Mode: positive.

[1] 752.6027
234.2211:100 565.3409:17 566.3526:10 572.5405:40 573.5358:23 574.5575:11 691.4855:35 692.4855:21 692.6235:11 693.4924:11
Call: Probably HexCer 38:3;O2, C44H81NO8, as [M+H]+. Estimated probability 0.81. Eluted at 10.7 min.
Peaks: m/z 574.5575 C38H72NO2+; m/z 572.5405 C38H70NO2+; m/z 234.2211 C16H28N+

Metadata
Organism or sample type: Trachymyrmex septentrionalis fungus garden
MS platform: maXis
Material: fungus garden
Method: C18 reversed phase, ESI, maXis Q-TOF
Extract: dichloromethane/methanol
Dataset: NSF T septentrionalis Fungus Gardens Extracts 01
